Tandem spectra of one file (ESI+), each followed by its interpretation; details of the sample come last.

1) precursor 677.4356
above 40% of base peak: 89.0602 [C4H9O2+] 133.0859 [C6H13O3+]
10-40%: 80.0550 87.0446 [C4H7O2+] 102.0679 124.0807 177.1121 [C8H17O4+]
below 10%: 85.1017 [C6H13+] 90.0635 97.1016 113.0599 [C6H9O2+] 115.0755 117.0912 [C6H13O2+] 131.0703 [C6H11O3+] 134.0893 146.0937 155.0985 168.1067 175.0965 199.1252 221.1377 [C10H21O5+] 447.3471
-> Best ion formula, uncertain: C31H65O15+. (p = 0.69). Elutes at 5.1 min.

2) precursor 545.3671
above 40% of base peak: 89.0602 [C4H9O2+] 545.3660 [C27H54NaO9+ precursor]
10-40%: 80.0550 87.0446 [C4H7O2+] 102.0679 133.0860 [C6H13O3+] 184.0733 [C9H12O4+•]
below 10%: 81.0705 [C6H9+] 83.0861 85.1017 [C6H13+] 90.0634 93.0703 95.0860 [C7H11+] 97.1016 [C7H13+] 107.0859 [C8H11+] 109.1014 [C8H13+] 117.0912 [C6H13O2+] 124.0807 125.0961 [C8H13O+] 146.0937 155.0977 177.1120 [C8H17O4+] 189.1122 221.1372 227.1272 447.3475 503.3187 [C24H48NaO9+ (loss of C3H6)] 504.3219
-> Best ion formula, uncertain: C27H54NaO9+. (p = 0.59). Elutes at 5.1 min.
Ranked candidates for C27H54O9 [M+Na]+: CCCCCCCCCCCC(=O)OCCOCCOCCOCCOCCOCCOCCOC: 11%; CCCCCCCCCCCCC(=O)OCCOCCOCCOCCOCCOCCOCCO (in silico): 3%; none of these: 86%

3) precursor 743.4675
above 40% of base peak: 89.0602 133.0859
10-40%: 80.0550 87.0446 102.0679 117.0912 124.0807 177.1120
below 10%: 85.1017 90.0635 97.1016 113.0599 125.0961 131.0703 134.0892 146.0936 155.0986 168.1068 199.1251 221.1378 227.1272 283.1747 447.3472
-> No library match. No formula scored well. Fragments with one fitting formula: 133.0859 C6H13O3+, 131.0703 C6H11O3+, 117.0912 C6H13O2+, 113.0599 C6H9O2+, 89.0602 C4H9O2+, 87.0446 C4H7O2+, 85.1017 C6H13+. Often a marker: 133.0859 (polyethylene glycol unit), 89.0602 (polyethylene glycol unit); isomers are possible. Elutes at 5.2 min.

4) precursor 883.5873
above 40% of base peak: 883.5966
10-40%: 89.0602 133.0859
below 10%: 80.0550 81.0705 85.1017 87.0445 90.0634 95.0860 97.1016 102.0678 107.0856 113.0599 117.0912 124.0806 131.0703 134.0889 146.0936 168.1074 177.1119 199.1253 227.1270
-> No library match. No formula scored well. Fragments with one fitting formula: 133.0859 C6H13O3+, 131.0703 C6H11O3+, 117.0912 C6H13O2+, 113.0599 C6H9O2+, 89.0602 C4H9O2+, 87.0445 C4H7O2+, 85.1017 C6H13+. Often a marker: 133.0859 (polyethylene glycol unit), 89.0602 (polyethylene glycol unit); isomers are possible. Elutes at 5.5 min.

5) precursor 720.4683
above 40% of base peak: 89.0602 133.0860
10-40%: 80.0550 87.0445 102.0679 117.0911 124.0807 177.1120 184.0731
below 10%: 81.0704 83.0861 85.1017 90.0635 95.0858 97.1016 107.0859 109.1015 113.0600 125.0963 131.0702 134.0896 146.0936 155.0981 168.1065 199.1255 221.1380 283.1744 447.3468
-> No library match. Tentative formulas, best first: C40H66NO10+ (84% of fragment height). Under C40H66NO10+: peaks explained: 283.1744 C12H27O7+, 131.0702 C6H11O3+, 117.0911 C6H13O2+, 113.0600 C6H9O2+, 97.1016 C7H13+, 95.0858 C7H11+, 87.0445 C4H7O2+, 85.1017 C6H13+, 83.0861 C6H11+. Elutes at 5.5 min.

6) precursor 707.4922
above 40% of base peak: 707.4907 [C35H72NaO12+ precursor]
10-40%: 89.0602 [C4H9O2+]
below 10%: 80.0549 85.1017 [C6H13+] 87.0445 [C4H7O2+] 90.0635 97.1015 [C7H13+] 102.0679 117.0911 [C6H13O2+] 124.0807 131.0704 [C6H11O3+] 133.0859 [C6H13O3+] 134.0890 146.0936 177.1118 [C8H17O4+] 221.1379 [C10H21O5+]
-> Best ion formula, uncertain: C35H72NaO12+. This ion alone may not settle the call. (p = 0.57). Elutes at 5.5 min.

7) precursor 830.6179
above 40% of base peak: 157.1223 [C9H17O2+]
10-40%: 81.0705 [C6H9+] 89.0602 [C4H9O2+] 99.0809 [C6H11O+] 115.0757 [C6H11O2+] 117.0912 [C6H13O2+] 133.0860 [C6H13O3+] 215.1640 [C12H23O3+]
below 10%: 87.0446 [C4H7O2+] 97.0653 [C6H9O+] 101.0965 [C6H13O+] 158.1257 175.1330 [C9H19O3+] 177.1123 233.1745 269.2475 447.3474 [C28H47O4+]
-> Best ion formula, uncertain: C42H88NO14+. (p = 0.63). Elutes at 5.6 min.
Ranked candidates for C42H84O14 [M+NH4]+: C=CCOCC(C)OCC(C)OCC(C)OCC(C)OCC(C)OCC(C)OCC(C)OCC(C)OCC(C)OCC(C)OCC(C)OCC(C)OCC(C)O (in silico): 15%; none of these: 85%

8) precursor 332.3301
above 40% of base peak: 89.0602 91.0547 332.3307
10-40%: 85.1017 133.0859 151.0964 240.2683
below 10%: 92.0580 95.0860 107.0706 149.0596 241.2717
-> Likely Benzyl-dimethyl-tetradecylammonium, CCCCCCCCCCCCCC[N+](C)(C)Cc1ccccc1 or a close isomer (C23H42N, [M]+). Elutes at 5.7 min.

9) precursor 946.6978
above 40% of base peak: 99.0808 [C6H11O+] 157.1223 [C9H17O2+]
10-40%: 81.0704 [C6H9+] 101.0964 [C6H13O+] 115.0756 [C6H11O2+] 117.0912 [C6H13O2+] 215.1639 [C12H23O3+]
below 10%: 87.0445 [C4H7O2+] 89.0602 [C4H9O2+] 97.0652 [C6H9O+] 133.0858 [C6H13O3+] 158.1257 159.1379 171.1378 [C10H19O2+] 175.1328 [C9H19O3+] 227.2003 [C14H27O2+] 233.1744 447.3463 [C28H47O4+]
-> Best ion formula, uncertain: C48H100NO16+. (p = 0.57). Elutes at 5.8 min.
Ranked candidates for C48H96O16 [M+NH4]+: C=CCOCC(C)OCC(C)OCC(C)OCC(C)OCC(C)OCC(C)OCC(C)OCC(C)OCC(C)OCC(C)OCC(C)OCC(C)OCC(C)OCC(C)OCC(C)O (in silico): 10%; C=CCOC(C)COC(C)COC(C)COC(C)COC(C)COC(C)COC(C)COC(C)COC(C)COC(C)COC(C)COC(C)COC(C)COC(C)COC(C)CO (in silico): 4%; none of these: 86%

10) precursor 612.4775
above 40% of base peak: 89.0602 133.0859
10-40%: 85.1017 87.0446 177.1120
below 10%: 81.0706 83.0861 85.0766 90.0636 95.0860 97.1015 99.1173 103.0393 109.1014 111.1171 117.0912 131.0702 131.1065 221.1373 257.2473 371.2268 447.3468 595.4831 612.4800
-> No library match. No formula scored well. Fragments with one fitting formula: 133.0859 C6H13O3+, 117.0912 C6H13O2+, 103.0393 C4H7O3+, 97.1015 C7H13+, 89.0602 C4H9O2+, 87.0446 C4H7O2+, 85.1017 C6H13+, 83.0861 C6H11+. Often a marker: 133.0859 (polyethylene glycol unit), 89.0602 (polyethylene glycol unit); isomers are possible. Elutes at 5.9 min.

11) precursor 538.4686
above 40% of base peak: 87.0446 [C4H7O2+] 89.0602 133.0859
10-40%: 85.1017 [C6H13+] 177.1120 283.1747 [C12H27O7+] 493.4092 [C27H57O7+ (loss of C2H7N)] 494.4128 538.4688 [C29H64NO7+ precursor]
below 10%: 83.0861 88.0478 90.0635 97.1015 [C7H13+] 117.0913 [C6H13O2+] 134.0893 239.1485 283.2619 284.1779 299.2941
-> Ion C29H64NO7+, likely [M+NH4]+ of C29H60O7; structure open. A better scan would help confirm this. (p = 0.74). Elutes at 5.9 min.
Ranked candidates for C29H60O7 [M+NH4]+: CCCCCCCCCCCCCCOCC(C)OCC(C)OCC(C)OCCOCCOCCO: 29%; CCCCCCCCCCCCCCCOCC(C)OCC(C)OCCOCCOCCOCCO: 3%; none of these: 68%

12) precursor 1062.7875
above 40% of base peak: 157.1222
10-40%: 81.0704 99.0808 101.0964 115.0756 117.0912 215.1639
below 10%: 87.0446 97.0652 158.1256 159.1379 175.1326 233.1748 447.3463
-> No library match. No formula scored well. Fragments with one fitting formula: 117.0912 C6H13O2+, 115.0756 C6H11O2+, 101.0964 C6H13O+, 99.0808 C6H11O+, 97.0652 C6H9O+, 81.0704 C6H9+. Elutes at 5.9 min.

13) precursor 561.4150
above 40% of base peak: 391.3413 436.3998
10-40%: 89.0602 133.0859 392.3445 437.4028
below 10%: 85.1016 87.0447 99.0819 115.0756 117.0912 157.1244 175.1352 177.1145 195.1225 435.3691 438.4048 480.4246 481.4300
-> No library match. No formula scored well. Fragments with one fitting formula: 133.0859 C6H13O3+, 117.0912 C6H13O2+, 115.0756 C6H11O2+, 89.0602 C4H9O2+. Often a marker: 89.0602 (polyethylene glycol unit); isomers are possible. Elutes at 6.0 min.

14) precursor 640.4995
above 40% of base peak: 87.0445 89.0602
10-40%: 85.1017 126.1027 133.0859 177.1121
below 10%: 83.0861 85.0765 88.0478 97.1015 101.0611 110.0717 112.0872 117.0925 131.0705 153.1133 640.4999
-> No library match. No formula scored well. Fragments with one fitting formula: 153.1133 C7H13N4+, 133.0859 C6H13O3+, 126.1027 C6H12N3+, 89.0602 C4H9O2+, 87.0445 C4H7O2+, 85.1017 C6H13+, 85.0765 C4H9N2+. Often a marker: 133.0859 (polyethylene glycol unit), 89.0602 (polyethylene glycol unit); isomers are possible. Elutes at 6.0 min.

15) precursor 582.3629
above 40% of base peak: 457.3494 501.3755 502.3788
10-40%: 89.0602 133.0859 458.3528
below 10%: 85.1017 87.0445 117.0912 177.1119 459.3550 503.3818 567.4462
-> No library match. No formula scored well. Fragments with one fitting formula: 133.0859 C6H13O3+, 89.0602 C4H9O2+, 85.1017 C6H13+. Often a marker: 133.0859 (polyethylene glycol unit), 89.0602 (polyethylene glycol unit); isomers are possible. Elutes at 6.1 min.

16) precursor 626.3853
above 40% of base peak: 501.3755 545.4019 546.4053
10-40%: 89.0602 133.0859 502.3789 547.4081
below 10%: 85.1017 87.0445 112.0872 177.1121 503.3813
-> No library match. No formula scored well. Fragments with one fitting formula: 133.0859 C6H13O3+, 89.0602 C4H9O2+, 85.1017 C6H13+. Often a marker: 133.0859 (polyethylene glycol unit), 89.0602 (polyethylene glycol unit); isomers are possible. Elutes at 6.1 min.

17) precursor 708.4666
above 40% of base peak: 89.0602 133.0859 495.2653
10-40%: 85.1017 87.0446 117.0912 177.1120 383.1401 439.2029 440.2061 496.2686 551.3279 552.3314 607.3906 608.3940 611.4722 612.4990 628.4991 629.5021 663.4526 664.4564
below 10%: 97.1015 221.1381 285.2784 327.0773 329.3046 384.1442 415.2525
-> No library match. No formula scored well. Precursor loses HPO3 to 628.4991. Fragments with one fitting formula: 133.0859 C6H13O3+, 117.0912 C6H13O2+, 97.1015 C7H13+, 89.0602 C4H9O2+, 87.0446 C4H7O2+, 85.1017 C6H13+. Often a marker: 133.0859 (polyethylene glycol unit), 89.0602 (polyethylene glycol unit); isomers are possible. Elutes at 6.1 min.

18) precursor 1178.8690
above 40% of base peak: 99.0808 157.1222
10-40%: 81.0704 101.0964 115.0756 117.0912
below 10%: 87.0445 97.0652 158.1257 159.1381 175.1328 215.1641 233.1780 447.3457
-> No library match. No formula scored well. Fragments with one fitting formula: 117.0912 C6H13O2+, 115.0756 C6H11O2+, 101.0964 C6H13O+, 99.0808 C6H11O+, 97.0652 C6H9O+, 81.0704 C6H9+. Elutes at 6.2 min.

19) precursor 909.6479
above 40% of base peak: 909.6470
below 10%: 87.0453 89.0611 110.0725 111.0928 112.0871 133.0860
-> Best ion formula, uncertain: C46H94NaO15+. This ion alone may not settle the call. Elutes at 6.3 min.

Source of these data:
Sample origin: Homo sapiens
Mass spectrometer: Q Exactive
Preparation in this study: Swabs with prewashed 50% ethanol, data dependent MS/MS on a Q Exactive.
Extract: 50% ethanol swab
Material: skin or object surface swab
Title: MS Group 4 Person 4.1 through 4.4
Accession: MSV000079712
